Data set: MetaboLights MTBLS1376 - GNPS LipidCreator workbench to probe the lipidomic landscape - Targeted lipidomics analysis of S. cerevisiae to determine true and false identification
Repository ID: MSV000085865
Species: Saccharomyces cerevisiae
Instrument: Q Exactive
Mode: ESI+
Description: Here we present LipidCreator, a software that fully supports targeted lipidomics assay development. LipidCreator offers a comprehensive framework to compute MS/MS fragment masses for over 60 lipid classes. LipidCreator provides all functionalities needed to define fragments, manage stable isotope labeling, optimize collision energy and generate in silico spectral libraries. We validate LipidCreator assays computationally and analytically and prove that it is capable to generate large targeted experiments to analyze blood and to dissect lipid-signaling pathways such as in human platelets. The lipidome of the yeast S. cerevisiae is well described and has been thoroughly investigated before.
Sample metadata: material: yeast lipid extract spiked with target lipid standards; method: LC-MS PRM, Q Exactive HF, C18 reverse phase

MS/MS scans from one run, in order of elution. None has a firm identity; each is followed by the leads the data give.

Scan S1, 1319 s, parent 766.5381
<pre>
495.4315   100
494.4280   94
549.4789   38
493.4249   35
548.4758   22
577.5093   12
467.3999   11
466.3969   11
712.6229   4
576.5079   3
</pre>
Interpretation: Tentative composition C43H77NO8P+.

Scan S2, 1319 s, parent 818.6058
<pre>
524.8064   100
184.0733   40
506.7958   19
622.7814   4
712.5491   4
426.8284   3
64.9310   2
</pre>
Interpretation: Tentative composition C48H85NO7P+. This scan alone may not settle the call. Some main peaks are unassigned, so the spectrum may be mixed.

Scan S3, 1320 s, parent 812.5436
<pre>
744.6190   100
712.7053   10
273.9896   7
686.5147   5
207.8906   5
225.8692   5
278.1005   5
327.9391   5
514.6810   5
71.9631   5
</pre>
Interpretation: Tentative composition C44H79NO10P+. Some main peaks are unassigned, so the spectrum may be mixed.

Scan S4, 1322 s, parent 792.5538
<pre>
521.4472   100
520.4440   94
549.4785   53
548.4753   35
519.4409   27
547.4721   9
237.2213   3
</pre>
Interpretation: Fragment formulas: 547.4721 C35H63O4+, 519.4409 C33H59O4+. Tentative composition C45H79NO8P+.

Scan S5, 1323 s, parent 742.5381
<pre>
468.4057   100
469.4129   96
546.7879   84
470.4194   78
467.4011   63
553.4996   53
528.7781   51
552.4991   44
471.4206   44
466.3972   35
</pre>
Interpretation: Fragment formulas: 553.4996 C38H65O2+, 552.4991 C34H66NO4+, 468.4057 C28H54NO4+. Tentative composition C41H77NO8P+.

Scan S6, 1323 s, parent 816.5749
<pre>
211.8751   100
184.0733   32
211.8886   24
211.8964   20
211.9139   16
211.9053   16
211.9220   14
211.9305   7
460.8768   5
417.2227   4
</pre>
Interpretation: Tentative composition C44H83NO10P+. This spectrum alone may not be enough to confirm it. Some main peaks are unassigned, so the spectrum may be mixed.

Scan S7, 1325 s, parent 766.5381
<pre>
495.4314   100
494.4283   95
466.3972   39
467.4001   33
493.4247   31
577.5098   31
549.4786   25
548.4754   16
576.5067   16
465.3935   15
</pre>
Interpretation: Tentative composition C43H77NO8P+.

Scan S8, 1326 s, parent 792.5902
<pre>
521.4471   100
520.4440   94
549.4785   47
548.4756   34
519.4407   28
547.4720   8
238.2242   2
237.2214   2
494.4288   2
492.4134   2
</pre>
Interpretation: Fragment formulas: 547.4720 C35H63O4+, 519.4407 C33H59O4+. Tentative composition C46H83NO7P+.

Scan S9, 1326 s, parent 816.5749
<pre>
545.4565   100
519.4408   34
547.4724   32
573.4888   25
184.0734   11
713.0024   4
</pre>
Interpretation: Main product ions: 547.4724 C35H63O4+, 545.4565 C35H61O4+, 519.4408 C33H59O4+. A weak lead: PS 38:2, C44H82NO10P, [M+H]+.

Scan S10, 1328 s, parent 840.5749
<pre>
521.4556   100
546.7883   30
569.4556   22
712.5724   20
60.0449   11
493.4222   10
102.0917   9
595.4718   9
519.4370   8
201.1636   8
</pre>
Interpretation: Assigned ions: 521.4556 C33H61O4+, 201.1636 C15H21+. Tentative composition C46H83NO10P+.

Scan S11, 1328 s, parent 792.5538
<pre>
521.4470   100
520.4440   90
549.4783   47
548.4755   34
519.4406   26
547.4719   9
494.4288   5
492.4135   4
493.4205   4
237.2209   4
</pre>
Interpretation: Tentative composition C45H79NO8P+.

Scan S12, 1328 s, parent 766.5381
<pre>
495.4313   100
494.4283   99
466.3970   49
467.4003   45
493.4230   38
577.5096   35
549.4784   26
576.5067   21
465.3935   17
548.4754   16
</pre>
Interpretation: Tentative composition C43H77NO8P+.

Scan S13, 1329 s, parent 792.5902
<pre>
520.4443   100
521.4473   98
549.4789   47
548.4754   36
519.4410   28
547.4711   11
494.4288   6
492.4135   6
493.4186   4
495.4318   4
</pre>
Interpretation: Tentative composition C46H83NO7P+.

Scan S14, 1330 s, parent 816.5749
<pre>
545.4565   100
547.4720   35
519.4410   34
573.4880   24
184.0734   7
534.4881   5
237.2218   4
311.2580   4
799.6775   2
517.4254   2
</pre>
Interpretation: Fragments: 573.4880 C37H65O4+, 547.4720 C35H63O4+, 545.4565 C35H61O4+, 519.4410 C33H59O4+. Tentative composition C44H83NO10P+.

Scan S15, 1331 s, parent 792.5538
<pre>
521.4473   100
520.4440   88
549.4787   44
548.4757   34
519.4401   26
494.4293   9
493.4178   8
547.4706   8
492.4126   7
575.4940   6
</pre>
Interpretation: Tentative composition C45H79NO8P+.
